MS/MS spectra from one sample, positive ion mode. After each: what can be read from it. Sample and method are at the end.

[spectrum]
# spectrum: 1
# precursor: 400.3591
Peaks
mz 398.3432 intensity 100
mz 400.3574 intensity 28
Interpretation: Composition C27H46NO+; not identified further. This scan alone may not settle the call. Elutes at 270 s.

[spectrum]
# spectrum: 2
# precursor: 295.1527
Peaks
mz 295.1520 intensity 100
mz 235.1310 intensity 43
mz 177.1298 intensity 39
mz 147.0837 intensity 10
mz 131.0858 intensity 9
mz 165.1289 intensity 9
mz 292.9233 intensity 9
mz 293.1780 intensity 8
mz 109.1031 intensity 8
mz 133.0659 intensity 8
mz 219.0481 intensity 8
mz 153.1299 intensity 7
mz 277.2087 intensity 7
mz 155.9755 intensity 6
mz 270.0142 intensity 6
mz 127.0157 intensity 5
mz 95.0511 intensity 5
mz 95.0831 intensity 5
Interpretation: Ion formula probably C14H24NaO5+. This scan alone may not settle the call. Elutes at 270 s.

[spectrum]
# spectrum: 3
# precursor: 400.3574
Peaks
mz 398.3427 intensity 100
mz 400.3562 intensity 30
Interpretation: Composition C27H46NO+; not identified further. This scan alone may not settle the call. Elutes at 271 s.

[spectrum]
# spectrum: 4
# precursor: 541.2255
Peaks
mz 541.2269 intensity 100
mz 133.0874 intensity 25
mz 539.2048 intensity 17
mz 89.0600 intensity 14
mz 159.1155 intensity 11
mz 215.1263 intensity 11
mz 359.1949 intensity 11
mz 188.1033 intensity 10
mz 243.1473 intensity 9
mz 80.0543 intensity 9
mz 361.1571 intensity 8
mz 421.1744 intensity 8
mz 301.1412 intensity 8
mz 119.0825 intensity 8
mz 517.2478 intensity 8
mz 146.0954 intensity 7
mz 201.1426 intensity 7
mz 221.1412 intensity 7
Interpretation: Ion formula probably C24H38NaO12+. Another ion of the same compound would help confirm this. Elutes at 271 s.

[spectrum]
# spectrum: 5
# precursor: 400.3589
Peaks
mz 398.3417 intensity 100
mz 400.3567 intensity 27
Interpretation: Composition C27H46NO+; not identified further. This scan alone may not settle the call. Elutes at 272 s.

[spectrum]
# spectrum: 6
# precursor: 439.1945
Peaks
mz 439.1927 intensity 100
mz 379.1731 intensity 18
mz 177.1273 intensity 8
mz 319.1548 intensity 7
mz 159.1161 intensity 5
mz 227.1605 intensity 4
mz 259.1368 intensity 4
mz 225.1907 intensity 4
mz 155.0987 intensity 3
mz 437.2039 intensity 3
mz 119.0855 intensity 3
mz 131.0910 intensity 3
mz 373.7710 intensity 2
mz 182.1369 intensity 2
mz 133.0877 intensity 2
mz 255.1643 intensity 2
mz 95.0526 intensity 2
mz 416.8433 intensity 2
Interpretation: Ion formula probably C20H32NaO9+. Elutes at 272 s.
Fragment ions: 119.0855 = C9H11+; 159.1161 = C12H15+; 177.1273 = C12H17O+; 319.1548 = C18H23O5+; 379.1731 = C18H28NaO7+ (C2H4O2 lost); 439.1927 = precursor

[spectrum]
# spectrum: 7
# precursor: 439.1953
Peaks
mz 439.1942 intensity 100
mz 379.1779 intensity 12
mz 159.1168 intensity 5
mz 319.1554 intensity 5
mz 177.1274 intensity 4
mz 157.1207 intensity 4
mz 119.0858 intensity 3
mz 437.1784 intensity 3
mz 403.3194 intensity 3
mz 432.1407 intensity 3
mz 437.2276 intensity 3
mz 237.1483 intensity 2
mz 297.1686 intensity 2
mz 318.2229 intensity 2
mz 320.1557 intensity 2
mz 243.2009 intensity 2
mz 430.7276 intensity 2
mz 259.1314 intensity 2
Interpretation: Composition C20H32NaO9+; not identified further. This scan alone may not settle the call. Elutes at 273 s.

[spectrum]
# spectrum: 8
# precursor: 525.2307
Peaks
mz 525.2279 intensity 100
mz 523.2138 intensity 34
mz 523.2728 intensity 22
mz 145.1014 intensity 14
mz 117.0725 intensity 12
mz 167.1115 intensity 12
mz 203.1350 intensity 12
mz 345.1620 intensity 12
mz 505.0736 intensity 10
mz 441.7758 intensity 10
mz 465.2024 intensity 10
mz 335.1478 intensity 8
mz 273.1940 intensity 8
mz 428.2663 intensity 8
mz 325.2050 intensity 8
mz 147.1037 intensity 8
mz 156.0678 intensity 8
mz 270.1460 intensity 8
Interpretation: Ion formula probably C24H38NaO11+. This scan alone may not settle the call. Elutes at 274 s.

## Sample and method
Species: Homo sapiens
MS platform: maXis impact HD
Preparation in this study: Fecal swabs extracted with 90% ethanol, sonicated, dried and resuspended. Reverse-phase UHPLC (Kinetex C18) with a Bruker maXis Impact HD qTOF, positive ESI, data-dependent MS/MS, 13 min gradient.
Material: stool (fecal swab)
Method: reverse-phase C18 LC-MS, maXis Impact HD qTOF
Extract: 90% ethanol-water
Study: American Gut Phase 1 - Metabolomics
MassIVE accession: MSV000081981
